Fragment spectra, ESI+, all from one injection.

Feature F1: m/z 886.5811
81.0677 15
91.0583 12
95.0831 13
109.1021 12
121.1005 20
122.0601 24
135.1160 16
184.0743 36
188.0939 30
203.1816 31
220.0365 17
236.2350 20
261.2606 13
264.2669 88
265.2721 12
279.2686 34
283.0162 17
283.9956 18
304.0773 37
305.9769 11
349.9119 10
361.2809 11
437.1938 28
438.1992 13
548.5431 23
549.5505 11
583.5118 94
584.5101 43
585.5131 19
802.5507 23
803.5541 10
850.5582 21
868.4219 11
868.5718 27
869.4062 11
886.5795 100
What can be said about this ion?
Ion formula probably C47H85NO12P+. Another ion of the same compound would help confirm this. Elutes at 754 s.

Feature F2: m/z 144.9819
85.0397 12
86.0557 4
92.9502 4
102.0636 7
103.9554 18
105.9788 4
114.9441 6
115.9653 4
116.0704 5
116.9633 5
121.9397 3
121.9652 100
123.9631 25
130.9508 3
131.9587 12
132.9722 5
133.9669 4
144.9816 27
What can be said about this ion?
Likely inorganic or metal-containing ion. Confidence 0.80. Elutes at 754 s.

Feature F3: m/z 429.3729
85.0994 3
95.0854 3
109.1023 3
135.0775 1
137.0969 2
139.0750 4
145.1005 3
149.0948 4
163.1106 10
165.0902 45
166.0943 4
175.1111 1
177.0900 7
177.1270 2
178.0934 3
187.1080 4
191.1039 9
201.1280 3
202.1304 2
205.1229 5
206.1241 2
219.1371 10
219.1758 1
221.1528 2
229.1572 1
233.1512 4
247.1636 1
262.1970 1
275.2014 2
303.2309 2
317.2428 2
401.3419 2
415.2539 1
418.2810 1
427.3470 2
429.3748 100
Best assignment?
Formula candidates: C29H49O2+ (score 0.68, explains 45%). Under C29H49O2+: assigned ions: 401.3419 C27H45O2+, 303.2309 C20H31O2+, 219.1371 C14H19O2+, 177.0900 C11H13O2+, 165.0902 C10H13O2+, 163.1106 C11H15O+, 149.0948 C10H13O+, 145.1005 C11H13+, 139.0750 C8H11O2+, 95.0854 C7H11+. Elutes at 754 s.

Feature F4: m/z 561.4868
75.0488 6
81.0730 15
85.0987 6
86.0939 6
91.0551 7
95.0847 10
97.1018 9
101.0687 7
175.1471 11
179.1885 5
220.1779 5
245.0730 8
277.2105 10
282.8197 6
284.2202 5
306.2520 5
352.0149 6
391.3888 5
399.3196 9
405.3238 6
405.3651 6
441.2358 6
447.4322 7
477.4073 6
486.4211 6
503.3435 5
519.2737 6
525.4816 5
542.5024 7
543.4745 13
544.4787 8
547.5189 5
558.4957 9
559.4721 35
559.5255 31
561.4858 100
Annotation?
Ion formula probably C36H65O4+. A better scan would help confirm this. Elutes at 757 s.

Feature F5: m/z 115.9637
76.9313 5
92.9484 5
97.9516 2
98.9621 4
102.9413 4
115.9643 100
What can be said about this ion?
Likely inorganic or metal-containing ion. Confidence 0.65. Elutes at 759 s.

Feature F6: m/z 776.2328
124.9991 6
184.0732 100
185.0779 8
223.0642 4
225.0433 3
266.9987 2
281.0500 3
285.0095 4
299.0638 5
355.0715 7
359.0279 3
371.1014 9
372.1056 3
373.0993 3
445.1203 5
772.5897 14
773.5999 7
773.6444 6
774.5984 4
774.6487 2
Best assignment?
Likely siloxane background ion. A better scan would help confirm this. Confidence 0.93. Elutes at 760 s.

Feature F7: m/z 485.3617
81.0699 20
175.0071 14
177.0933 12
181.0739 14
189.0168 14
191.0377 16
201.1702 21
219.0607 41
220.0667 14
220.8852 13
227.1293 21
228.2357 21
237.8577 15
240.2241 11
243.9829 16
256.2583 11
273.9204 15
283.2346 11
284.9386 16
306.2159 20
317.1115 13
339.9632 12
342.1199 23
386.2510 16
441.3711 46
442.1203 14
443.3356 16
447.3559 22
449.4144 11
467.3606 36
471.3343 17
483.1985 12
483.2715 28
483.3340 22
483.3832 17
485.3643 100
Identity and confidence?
Losses from the precursor: CO2 to 441.3711. Small ions: 81.0699 C6H9+. Elutes at 766 s.

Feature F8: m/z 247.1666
80.9464 12
108.0550 3
124.0868 100 C6H10N3+
125.0193 2
141.9824 2
148.0877 4
149.0845 3
163.9637 3
165.1135 2
186.1048 2
189.0751 3
198.0714 4
204.1224 3
206.1046 3
214.8914 3
219.1274 3
221.8766 2
229.2372 3
231.1400 3
231.9086 2
236.8923 3
245.1006 2
247.1688 10 C12H19N6+ precursor
Which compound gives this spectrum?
Ion formula C12H19N6+; adduct and structure open. A better scan would help confirm this. Confidence 0.96. Elutes at 768 s.

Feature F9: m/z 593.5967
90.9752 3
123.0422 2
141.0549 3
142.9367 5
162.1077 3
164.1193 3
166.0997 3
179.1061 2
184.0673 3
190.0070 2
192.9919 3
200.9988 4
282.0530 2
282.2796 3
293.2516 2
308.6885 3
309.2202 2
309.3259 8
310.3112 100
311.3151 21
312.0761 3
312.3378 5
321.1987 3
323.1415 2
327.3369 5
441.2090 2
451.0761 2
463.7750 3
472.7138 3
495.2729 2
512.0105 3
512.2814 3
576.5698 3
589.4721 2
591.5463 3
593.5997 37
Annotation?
Ion C38H77N2O2+, likely [M+H]+ of C38H76N2O2; structure open. Elutes at 768 s.

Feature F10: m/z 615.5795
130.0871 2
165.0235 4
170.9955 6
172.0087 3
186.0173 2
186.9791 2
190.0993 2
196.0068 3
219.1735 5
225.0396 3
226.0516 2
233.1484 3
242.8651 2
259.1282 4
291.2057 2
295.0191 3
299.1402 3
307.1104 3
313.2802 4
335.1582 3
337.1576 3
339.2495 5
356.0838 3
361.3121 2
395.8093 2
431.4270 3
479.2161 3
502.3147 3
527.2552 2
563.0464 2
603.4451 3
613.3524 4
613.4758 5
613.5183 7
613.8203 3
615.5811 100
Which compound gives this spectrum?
Ion formula probably C38H76N2NaO2+. Another ion of the same compound would help confirm this. Elutes at 769 s.

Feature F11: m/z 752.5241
86.0967 9 C5H12N+
124.9996 14 C2H6O4P+
146.9821 5
184.0735 100 C5H15NO4P+
185.0778 5
361.2732 3
569.4667 2
709.3874 2
750.5459 4
752.5200 8 C42H75NO8P+ precursor
Best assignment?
Likely the lipid PC 34:5 (C42H74NO8P, [M+H]+). A better scan would help confirm this. Confidence 0.81. Elutes at 769 s.

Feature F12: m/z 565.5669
83.0832 3
281.2935 17 C18H37N2+
282.2382 3
282.2790 79 C18H36NO+
283.2798 24
299.3078 11
309.3279 11
310.3101 100 C20H40NO+
311.3133 20
312.3145 4
327.3357 12 C20H43N2O+
328.3390 3
418.8453 2
562.4907 2
565.5671 79 C36H73N2O2+ precursor
What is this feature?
[M+H]+ of C36H72N2O2; probably N-[2-(hexadecanoylamino)ethyl]octadecanamide, CCCCCCCCCCCCCCCCCC(=O)NCCNC(=O)CCCCCCCCCCCCCCC or a near isomer. A better scan would help confirm this. Confidence 0.74. Elutes at 781 s.
Possible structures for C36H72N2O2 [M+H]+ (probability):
N-[2-(hexadecanoylamino)ethyl]octadecanamide, CCCCCCCCCCCCCCCCCC(=O)NCCNC(=O)CCCCCCCCCCCCCCC, p=0.74
none of these, p=0.26

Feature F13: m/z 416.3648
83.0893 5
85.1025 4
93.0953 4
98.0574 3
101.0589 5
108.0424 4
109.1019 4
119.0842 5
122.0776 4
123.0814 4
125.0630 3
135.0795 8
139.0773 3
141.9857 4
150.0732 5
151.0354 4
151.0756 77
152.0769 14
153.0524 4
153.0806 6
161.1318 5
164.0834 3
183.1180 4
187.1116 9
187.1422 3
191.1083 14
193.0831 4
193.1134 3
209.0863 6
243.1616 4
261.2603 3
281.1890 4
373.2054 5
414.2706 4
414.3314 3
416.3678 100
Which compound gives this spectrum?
Small ions: 161.1318 C12H17+, 151.0756 C9H11O2+. Formula candidates: C24H51NO2P+ (score 0.09, explains 35%). Elutes at 782 s.

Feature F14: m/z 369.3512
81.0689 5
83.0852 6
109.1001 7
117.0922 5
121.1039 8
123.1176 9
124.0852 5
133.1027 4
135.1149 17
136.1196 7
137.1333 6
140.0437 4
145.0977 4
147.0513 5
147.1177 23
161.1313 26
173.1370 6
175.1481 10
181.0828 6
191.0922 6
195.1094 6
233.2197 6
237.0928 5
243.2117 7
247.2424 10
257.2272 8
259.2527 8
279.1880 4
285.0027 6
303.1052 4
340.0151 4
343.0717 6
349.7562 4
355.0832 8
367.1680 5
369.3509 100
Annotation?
Ion formula C27H45+; adduct and structure open. Elutes at 782 s.

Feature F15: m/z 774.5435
86.0966 2
124.9989 8 C2H6O4P+
184.0732 100 C5H15NO4P+
185.0765 4
385.2739 24 C25H37O3+
386.2766 6
390.2785 10 C27H36NO+
391.2815 2
508.2870 2
633.5278 7
772.5882 17
774.5435 12 C45H77NO7P+ precursor
Identity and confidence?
Ion formula probably C45H77NO7P+. Likely class: Glycerophospholipids. Confidence 0.80. Elutes at 784 s.

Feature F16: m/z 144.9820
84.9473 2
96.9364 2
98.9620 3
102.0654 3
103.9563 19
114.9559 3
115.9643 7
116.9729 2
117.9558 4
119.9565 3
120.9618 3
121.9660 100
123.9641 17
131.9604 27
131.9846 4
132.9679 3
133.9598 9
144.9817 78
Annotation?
Likely inorganic or metal-containing ion. Confidence 0.80. Elutes at 788 s.

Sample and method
Organism: Homo sapiens
Acquired on: maXis 4G
Preparation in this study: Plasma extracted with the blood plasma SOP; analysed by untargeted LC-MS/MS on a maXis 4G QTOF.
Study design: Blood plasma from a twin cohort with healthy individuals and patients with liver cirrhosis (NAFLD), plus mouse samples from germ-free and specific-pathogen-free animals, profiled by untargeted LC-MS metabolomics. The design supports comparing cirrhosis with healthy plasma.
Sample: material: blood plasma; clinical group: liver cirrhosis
Data set: Nobel twin study blood plasma
MassIVE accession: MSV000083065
